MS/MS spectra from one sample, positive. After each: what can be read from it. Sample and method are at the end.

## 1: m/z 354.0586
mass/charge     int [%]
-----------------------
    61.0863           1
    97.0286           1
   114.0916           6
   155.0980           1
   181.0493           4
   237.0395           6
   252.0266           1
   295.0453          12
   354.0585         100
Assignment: By mass alone: 114.0916 C6H12NO+, 97.0286 C5H5O2+. tR 162 s.

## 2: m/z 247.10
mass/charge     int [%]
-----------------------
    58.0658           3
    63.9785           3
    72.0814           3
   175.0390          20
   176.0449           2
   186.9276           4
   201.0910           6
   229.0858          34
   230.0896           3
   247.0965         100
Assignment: Unknown. tR 164 s.

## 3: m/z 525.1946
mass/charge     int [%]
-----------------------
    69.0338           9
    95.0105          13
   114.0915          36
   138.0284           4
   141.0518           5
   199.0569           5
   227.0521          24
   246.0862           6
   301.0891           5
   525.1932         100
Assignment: By mass alone: 114.0915 C6H12NO+, 69.0338 C4H5O+. tR 165 s.

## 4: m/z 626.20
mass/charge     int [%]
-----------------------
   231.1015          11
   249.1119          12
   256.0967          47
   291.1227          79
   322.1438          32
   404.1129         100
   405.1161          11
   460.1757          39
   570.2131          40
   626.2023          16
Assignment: Unknown. tR 168 s.

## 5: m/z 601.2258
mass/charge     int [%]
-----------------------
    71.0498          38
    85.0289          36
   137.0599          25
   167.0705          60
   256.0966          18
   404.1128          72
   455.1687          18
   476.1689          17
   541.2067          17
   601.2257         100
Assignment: By mass alone: 85.0289 C4H5O2+, 71.0498 C4H7O+. tR 169 s.

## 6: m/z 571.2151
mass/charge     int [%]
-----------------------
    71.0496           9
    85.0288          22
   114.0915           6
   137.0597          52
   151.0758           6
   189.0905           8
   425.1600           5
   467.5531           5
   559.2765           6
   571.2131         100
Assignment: By mass alone: 151.0758 C9H11O2+, 114.0915 C6H12NO+, 85.0288 C4H5O2+, 71.0496 C4H7O+. tR 170 s.

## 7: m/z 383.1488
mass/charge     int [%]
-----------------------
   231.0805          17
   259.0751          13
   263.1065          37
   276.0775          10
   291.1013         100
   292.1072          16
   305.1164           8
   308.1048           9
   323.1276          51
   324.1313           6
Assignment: Not annotated. tR 171 s.

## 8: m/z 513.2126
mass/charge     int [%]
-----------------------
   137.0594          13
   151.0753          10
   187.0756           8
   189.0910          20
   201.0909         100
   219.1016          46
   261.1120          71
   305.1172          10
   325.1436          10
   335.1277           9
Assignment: Unknown. tR 172 s.

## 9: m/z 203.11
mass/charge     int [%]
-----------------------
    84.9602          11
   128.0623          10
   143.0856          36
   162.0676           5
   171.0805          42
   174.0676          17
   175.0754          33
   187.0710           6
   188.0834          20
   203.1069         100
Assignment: No confident match or formula. tR 173 s.

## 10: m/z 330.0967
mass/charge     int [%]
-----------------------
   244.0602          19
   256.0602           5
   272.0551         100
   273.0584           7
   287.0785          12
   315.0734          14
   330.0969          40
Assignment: No confident match or formula. tR 173 s.

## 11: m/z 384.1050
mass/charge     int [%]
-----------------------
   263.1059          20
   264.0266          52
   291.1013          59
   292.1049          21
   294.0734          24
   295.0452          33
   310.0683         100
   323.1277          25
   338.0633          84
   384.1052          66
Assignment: No annotation. tR 173 s.

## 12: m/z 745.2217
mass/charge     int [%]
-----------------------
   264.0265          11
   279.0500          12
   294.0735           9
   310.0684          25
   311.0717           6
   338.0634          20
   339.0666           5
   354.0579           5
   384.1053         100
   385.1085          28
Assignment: Unassigned. tR 174 s.

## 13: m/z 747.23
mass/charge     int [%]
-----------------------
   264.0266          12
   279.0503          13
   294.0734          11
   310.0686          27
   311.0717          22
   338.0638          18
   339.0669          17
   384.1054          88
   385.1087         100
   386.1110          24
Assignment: No annotation. tR 175 s.

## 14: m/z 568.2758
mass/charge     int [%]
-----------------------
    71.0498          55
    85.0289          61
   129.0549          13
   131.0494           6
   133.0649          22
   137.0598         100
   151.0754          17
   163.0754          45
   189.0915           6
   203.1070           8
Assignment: By mass alone: 129.0549 C6H9O3+, 85.0289 C4H5O2+, 71.0498 C4H7O+. tR 178 s.

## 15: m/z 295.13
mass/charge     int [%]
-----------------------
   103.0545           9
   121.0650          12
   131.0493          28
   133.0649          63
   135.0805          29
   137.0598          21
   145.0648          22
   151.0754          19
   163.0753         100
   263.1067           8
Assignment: By mass alone: 135.0805 C9H11O+, 121.0650 C8H9O+, 103.0545 C8H7+. tR 178 s.

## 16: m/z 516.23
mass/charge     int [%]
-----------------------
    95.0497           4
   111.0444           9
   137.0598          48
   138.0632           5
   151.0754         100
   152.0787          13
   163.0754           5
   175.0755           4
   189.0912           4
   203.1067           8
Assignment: By mass alone: 111.0444 C6H7O2+. tR 178 s.

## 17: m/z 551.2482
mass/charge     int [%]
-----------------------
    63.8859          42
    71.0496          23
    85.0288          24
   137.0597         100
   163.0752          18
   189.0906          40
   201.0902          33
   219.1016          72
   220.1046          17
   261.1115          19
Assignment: By mass alone: 85.0288 C4H5O2+, 71.0496 C4H7O+. tR 179 s.

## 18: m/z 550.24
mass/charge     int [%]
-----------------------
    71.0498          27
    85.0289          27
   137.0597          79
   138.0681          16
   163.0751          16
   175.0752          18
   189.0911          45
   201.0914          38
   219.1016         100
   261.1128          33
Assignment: By mass alone: 85.0289 C4H5O2+, 71.0498 C4H7O+. tR 179 s.

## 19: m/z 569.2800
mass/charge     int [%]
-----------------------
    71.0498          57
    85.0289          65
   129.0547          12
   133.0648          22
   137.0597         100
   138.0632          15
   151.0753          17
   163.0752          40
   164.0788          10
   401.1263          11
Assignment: C28H42NO11+; most likely C28H38O11 as [M+NH4]+. No structure assigned. What was isolated is the M+1 isotope of that ion. tR 179 s.

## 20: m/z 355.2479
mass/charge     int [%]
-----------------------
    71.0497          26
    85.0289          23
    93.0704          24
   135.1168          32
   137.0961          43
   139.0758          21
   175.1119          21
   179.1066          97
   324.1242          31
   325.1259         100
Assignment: By mass alone: 139.0758 C8H11O2+, 137.0961 C9H13O+, 135.1168 C10H15+, 93.0704 C7H9+, 85.0289 C4H5O2+, 71.0497 C4H7O+. tR 180 s.

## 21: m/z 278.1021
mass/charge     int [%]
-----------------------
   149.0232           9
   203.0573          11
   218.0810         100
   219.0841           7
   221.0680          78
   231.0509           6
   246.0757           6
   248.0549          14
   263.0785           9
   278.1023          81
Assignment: No confident match or formula. tR 180 s.

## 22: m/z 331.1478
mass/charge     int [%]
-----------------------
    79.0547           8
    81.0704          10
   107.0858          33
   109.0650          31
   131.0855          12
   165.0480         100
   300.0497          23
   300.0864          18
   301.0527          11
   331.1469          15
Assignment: By mass alone: 131.0855 C10H11+, 109.0650 C7H9O+, 107.0858 C8H11+, 81.0704 C6H9+, 79.0547 C6H7+. tR 189 s.

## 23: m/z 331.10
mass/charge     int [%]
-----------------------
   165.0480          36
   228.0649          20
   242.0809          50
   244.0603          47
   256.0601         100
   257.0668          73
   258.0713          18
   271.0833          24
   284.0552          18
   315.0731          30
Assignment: Ion formula probably C17H16NO6+. What was isolated is the M+1 isotope of that ion. tR 194 s.

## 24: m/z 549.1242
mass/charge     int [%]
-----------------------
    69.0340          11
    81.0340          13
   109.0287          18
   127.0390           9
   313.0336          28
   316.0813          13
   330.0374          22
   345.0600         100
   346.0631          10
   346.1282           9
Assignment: By mass alone: 127.0390 C6H7O3+, 109.0287 C6H5O2+, 81.0340 C5H5O+, 69.0340 C4H5O+. tR 194 s.

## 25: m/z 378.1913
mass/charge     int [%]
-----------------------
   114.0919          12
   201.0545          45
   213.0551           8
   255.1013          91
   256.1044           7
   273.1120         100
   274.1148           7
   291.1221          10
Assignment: By mass alone: 114.0919 C6H12NO+. tR 194 s.

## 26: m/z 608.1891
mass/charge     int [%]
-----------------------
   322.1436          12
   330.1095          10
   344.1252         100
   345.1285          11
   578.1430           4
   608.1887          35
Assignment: Not annotated. tR 195 s.

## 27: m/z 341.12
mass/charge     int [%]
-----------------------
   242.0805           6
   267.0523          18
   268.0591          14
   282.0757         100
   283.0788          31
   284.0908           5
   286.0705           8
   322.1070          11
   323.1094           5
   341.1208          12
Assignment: Ion formula probably C19H18NO5+. What was isolated is the M+1 isotope of that ion. tR 195 s.

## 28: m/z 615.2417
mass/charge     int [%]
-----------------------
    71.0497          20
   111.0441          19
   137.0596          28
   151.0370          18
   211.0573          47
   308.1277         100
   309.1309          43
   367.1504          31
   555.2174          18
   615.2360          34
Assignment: By mass alone: 111.0441 C6H7O2+, 71.0497 C4H7O+. tR 196 s.

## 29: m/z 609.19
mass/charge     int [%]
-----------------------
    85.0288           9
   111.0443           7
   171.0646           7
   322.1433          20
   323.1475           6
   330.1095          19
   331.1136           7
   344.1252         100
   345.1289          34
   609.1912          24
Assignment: By mass alone: 111.0443 C6H7O2+, 85.0288 C4H5O2+. tR 196 s.

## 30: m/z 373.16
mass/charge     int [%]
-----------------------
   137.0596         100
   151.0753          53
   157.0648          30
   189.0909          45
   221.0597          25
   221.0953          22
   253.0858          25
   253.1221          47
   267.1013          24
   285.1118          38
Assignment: Unassigned. tR 196 s.

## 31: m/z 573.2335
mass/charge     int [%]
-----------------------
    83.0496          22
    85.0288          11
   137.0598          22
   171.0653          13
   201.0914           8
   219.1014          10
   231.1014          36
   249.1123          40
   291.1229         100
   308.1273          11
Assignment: By mass alone: 85.0288 C4H5O2+, 83.0496 C5H7O+. tR 197 s.

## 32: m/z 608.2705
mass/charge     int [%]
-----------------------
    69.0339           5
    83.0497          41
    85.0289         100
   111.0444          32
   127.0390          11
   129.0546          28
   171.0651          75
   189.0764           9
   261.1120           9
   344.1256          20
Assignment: By mass alone: 129.0546 C6H9O3+, 127.0390 C6H7O3+, 111.0444 C6H7O2+, 85.0289 C4H5O2+, 83.0497 C5H7O+, 69.0339 C4H5O+. tR 198 s.

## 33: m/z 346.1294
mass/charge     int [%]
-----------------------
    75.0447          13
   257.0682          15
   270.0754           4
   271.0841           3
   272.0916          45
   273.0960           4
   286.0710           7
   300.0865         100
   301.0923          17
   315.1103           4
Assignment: By mass alone: 75.0447 C3H7O2+. tR 199 s.

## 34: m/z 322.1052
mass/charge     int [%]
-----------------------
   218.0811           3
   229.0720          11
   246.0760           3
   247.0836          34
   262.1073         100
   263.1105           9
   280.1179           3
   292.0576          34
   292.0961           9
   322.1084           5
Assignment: Not annotated. tR 200 s.

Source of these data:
Sample origin: Euphorbiaceae
Mass spectrometer: Q-Exactive Plus
Preparation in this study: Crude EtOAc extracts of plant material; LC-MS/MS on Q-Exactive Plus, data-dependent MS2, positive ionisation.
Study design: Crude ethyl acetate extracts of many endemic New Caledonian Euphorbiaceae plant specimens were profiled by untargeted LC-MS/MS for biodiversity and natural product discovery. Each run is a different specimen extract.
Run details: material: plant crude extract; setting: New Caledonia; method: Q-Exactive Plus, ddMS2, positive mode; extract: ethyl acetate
Project: New Caledonian Euphorbiaceae part2
Repository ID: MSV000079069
